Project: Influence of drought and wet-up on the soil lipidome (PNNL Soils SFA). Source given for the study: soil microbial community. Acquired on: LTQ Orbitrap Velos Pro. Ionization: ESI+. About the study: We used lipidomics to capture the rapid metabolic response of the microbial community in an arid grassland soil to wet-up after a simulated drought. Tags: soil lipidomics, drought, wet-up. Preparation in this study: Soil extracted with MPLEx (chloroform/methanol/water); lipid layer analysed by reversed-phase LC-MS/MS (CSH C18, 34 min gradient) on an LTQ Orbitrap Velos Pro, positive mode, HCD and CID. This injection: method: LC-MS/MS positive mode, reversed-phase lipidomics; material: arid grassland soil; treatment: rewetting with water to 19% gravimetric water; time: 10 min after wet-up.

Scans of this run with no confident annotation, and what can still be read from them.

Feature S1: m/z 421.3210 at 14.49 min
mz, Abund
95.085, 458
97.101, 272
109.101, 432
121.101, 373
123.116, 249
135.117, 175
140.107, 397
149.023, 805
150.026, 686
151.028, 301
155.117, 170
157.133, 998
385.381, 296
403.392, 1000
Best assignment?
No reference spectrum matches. No formula scored well. By mass alone: 157.133 C8H17N2O+, 140.107 C8H14NO+, 135.117 C10H15+, 123.116 C9H15+, 121.101 C9H13+, 109.101 C8H13+, 97.101 C7H13+, 95.085 C7H11+.

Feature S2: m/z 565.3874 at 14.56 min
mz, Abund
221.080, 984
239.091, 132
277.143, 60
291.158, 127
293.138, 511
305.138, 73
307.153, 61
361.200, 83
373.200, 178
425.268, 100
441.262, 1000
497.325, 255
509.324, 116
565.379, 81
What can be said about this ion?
C36H53O5+; most likely C36H52O5 as [M+H]+. No structure assigned. Estimated probability 0.81.
Peak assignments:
- 221.080: C12H13O4+
- 239.091: C12H15O5+
- 277.143: C16H21O4+
- 291.158: C17H23O4+
- 293.138: C16H21O5+
- 305.138: C17H21O5+
- 307.153: C17H23O5+
- 361.200: C21H29O5+
- 373.200: C22H29O5+
- 425.268: C27H37O4+
- 441.262: C27H37O5+
- 497.325: C31H45O5+ (loss of C5H8)
- 509.324: C32H45O5+ (loss of C4H8)
Ranked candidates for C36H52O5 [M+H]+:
- CCC(C)C(=O)C12C(=O)C3=C(OC(C)(C)C4OC34)C(CC=C(C)C)(CC(CC=C(C)C)C1(C)CCC=C(C)C)C2=O (in silico): 0.14
- other: 0.86

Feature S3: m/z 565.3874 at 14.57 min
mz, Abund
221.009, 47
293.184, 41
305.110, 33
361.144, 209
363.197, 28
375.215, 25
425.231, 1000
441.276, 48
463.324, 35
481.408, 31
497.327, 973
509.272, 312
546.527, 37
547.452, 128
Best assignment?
C36H53O5+; most likely C36H52O5 as [M+H]+. No structure assigned. A better scan would help confirm this. Estimated probability 0.75.
Peak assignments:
- 425.231: C26H33O5+
- 497.327: C31H45O5+ (loss of C5H8)
Ranked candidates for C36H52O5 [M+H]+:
- CCC(C)C(=O)C12C(=O)C3=C(OC(C)(C)C4OC34)C(CC=C(C)C)(CC(CC=C(C)C)C1(C)CCC=C(C)C)C2=O (in silico): 0.10
- other: 0.90

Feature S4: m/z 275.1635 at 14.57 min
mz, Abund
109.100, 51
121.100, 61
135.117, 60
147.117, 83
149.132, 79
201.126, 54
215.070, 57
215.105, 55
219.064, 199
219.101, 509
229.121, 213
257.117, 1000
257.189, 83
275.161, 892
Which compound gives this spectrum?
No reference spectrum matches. No formula scored well. Neutral losses: C2H6O to 229.121, C4H8 to 219.101. By mass alone: 149.132 C11H17+, 147.117 C11H15+, 135.117 C10H15+, 121.100 C9H13+, 109.100 C8H13+.

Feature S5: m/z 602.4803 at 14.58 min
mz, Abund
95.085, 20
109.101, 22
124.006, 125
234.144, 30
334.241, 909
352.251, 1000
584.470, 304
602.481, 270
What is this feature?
Ion formula probably C34H68NO5S+. A better scan would help confirm this. Estimated probability 0.66.
Peak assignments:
- 124.006: C2H6NO3S+
- 334.241: C17H36NO3S+
- 352.251: C17H38NO4S+
- 584.470: C34H66NO4S+ (loss of H2O)
- 602.481: precursor

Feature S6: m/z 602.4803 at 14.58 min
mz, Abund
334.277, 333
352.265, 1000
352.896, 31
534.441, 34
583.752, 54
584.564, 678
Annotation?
Ion formula probably C34H68NO5S+. A better scan would help confirm this.

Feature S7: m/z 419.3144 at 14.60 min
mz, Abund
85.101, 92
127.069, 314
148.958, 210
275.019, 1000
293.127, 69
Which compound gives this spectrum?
Ion formula probably C26H43O4+. Some main peaks are unassigned, so the spectrum may be mixed.

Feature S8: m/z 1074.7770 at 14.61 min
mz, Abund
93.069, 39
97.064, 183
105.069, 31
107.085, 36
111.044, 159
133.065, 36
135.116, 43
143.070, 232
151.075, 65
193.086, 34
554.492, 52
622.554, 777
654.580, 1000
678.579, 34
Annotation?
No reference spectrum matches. No formula scored well. By mass alone: 143.070 C7H11O3+, 111.044 C6H7O2+.

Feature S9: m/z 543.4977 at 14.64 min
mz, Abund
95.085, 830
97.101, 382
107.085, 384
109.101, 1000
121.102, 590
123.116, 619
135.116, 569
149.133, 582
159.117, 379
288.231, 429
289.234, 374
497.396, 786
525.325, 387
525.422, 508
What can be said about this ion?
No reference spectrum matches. No formula scored well. By mass alone: 159.117 C12H15+, 135.116 C10H15+, 123.116 C9H15+, 121.102 C9H13+, 109.101 C8H13+, 107.085 C8H11+, 97.101 C7H13+, 95.085 C7H11+.

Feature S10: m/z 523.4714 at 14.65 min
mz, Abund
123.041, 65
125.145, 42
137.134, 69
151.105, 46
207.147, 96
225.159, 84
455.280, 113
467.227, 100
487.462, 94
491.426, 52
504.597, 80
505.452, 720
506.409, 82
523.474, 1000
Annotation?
The ion is C33H63O4+. A better scan would help confirm this.

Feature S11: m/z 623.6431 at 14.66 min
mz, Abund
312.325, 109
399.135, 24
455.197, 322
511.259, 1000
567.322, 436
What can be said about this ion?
Ion formula probably C40H83N2O2+. A better scan would help confirm this. Some main peaks are unassigned, so the spectrum may be mixed.

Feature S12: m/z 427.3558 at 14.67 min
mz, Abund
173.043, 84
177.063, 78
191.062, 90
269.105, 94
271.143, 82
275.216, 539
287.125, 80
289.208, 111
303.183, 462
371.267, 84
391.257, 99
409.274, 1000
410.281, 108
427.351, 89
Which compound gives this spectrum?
The ion is C29H47O2+. A better scan would help confirm this. Some main peaks are unassigned, so the spectrum may be mixed.

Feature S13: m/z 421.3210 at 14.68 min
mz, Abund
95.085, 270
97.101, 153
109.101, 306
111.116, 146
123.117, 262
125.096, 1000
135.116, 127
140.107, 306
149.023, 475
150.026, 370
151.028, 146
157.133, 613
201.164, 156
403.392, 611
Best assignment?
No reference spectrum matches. No formula scored well. By mass alone: 157.133 C8H17N2O+, 140.107 C8H14NO+, 135.116 C10H15+, 125.096 C8H13O+, 123.117 C9H15+, 111.116 C8H15+, 109.101 C8H13+, 97.101 C7H13+, 95.085 C7H11+.

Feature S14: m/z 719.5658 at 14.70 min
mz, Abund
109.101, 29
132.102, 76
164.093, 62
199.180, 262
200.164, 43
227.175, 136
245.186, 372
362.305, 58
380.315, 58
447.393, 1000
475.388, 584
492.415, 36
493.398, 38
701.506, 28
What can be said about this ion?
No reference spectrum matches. Ranked ion formulas (unconfirmed): C39H80N2O7P+ (88% of fragment height); C41H75N4O6+ (88% of fragment height). By mass alone: 164.093 C7H10N5+, 132.102 C6H14NO2+.

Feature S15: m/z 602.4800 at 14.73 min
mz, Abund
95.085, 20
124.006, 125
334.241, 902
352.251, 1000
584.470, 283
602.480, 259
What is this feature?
Ion formula probably C34H68NO5S+. A better scan would help confirm this. Estimated probability 0.85.
Peak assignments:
- 124.006: C2H6NO3S+
- 334.241: C17H36NO3S+
- 352.251: C17H38NO4S+
- 584.470: C34H66NO4S+ (loss of H2O)
- 602.480: precursor
Ranked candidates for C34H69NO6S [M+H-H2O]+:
- Sulfobacin A, CC(C)CCCCCCCCCCCC(O)CC(=O)NC(CS(=O)(=O)O)C(O)CCCCCCCCCCCC(C)C: 0.12
- other: 0.88
